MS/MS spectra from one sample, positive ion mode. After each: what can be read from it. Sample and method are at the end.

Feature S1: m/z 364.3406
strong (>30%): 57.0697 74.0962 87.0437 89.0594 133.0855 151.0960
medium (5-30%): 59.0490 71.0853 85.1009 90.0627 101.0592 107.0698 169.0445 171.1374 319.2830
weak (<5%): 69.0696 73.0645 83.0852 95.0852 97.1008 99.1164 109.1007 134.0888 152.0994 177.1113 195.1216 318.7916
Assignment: Ion formula probably C20H46NO4+. Likely class: Organooxygen compounds. tR 1832 s.

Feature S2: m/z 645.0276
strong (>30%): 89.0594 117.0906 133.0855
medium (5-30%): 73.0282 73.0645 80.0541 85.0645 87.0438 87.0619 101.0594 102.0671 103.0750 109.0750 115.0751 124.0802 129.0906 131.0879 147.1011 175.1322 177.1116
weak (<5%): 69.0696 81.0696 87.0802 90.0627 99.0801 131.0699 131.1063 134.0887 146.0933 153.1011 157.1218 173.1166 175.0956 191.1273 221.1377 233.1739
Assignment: By mass alone: 133.0855 C6H13O3+, 117.0906 C6H13O2+, 89.0594 C4H9O2+, 87.0438 C4H7O2+, 73.0282 C3H5O2+. Commonly read as 133.0855 (polyethylene glycol unit), 89.0594 (polyethylene glycol unit), though other structures fit. tR 1832 s.

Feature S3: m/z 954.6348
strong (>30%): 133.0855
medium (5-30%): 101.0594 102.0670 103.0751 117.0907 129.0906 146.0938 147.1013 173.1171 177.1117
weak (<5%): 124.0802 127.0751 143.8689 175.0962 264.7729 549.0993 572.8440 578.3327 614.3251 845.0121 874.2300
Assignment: By mass alone: 133.0855 C6H13O3+, 129.0906 C7H13O2+, 117.0907 C6H13O2+, 103.0751 C5H11O2+, 101.0594 C5H9O2+. Commonly read as 133.0855 (polyethylene glycol unit), though other structures fit. tR 1829 s.

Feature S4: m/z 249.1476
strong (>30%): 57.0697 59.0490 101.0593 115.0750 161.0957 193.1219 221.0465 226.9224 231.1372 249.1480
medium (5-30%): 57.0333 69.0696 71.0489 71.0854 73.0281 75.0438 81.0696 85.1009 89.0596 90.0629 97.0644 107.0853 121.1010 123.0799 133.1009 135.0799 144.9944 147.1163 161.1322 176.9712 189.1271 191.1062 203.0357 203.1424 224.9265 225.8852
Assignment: Precursor loses H2O to 231.1372, CH2O2 to 203.1424, C2H4O2 to 189.1271. C15H21O3+; most likely C15H20O3 as [M+H]+. No structure assigned. tR 1830 s.

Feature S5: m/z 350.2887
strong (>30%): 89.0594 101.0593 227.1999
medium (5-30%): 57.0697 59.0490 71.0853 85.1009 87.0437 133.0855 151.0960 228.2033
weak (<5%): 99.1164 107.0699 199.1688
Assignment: C18H40NO5+; most likely C18H36O5 as [M+NH4]+. No structure assigned. tR 1831 s.
Structure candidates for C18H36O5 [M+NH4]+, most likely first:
  2-[2-(2-hydroxyethoxy)ethoxy]ethyl dodecanoate, CCCCCCCCCCCC(=O)OCCOCCOCCO, p=0.23
  not listed, p=0.77

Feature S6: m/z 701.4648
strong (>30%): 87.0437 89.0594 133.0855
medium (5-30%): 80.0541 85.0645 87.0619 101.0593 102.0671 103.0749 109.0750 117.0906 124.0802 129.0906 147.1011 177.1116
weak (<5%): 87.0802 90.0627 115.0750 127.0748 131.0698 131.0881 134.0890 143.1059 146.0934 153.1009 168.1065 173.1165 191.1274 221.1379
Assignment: By mass alone: 133.0855 C6H13O3+, 129.0906 C7H13O2+, 101.0593 C5H9O2+, 89.0594 C4H9O2+, 87.0437 C4H7O2+. Commonly read as 133.0855 (polyethylene glycol unit), 89.0594 (polyethylene glycol unit), though other structures fit. Ranked ion formulas (unconfirmed): C34H69O14+ (81% of fragment height). tR 1831 s.

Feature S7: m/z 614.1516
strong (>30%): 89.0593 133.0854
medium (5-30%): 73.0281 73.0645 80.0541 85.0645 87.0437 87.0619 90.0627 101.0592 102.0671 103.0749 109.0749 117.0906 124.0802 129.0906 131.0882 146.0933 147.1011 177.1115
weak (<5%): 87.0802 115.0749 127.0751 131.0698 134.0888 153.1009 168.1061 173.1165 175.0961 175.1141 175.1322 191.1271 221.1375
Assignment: By mass alone: 133.0854 C6H13O3+, 117.0906 C6H13O2+, 89.0593 C4H9O2+, 87.0437 C4H7O2+, 73.0281 C3H5O2+. Commonly read as 133.0854 (polyethylene glycol unit), 89.0593 (polyethylene glycol unit), though other structures fit. Ranked ion formulas (unconfirmed): C15H37NO22P+ (78% of fragment height). tR 1830 s.

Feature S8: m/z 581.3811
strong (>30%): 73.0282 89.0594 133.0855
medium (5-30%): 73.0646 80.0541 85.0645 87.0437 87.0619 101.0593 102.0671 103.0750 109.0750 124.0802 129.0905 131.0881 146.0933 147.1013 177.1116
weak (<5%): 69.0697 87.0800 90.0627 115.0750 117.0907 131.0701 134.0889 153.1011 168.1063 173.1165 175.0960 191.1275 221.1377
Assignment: By mass alone: 133.0855 C6H13O3+, 101.0593 C5H9O2+, 89.0594 C4H9O2+, 87.0437 C4H7O2+, 73.0282 C3H5O2+. Commonly read as 133.0855 (polyethylene glycol unit), 89.0594 (polyethylene glycol unit), though other structures fit. tR 1830 s.

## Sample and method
Sample origin: Archangium primigenium
Mass spectrometer: Orbitrap Fusion
Sample metadata: method: Orbitrap Fusion
Dataset: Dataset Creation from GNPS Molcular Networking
Tags: Archangium
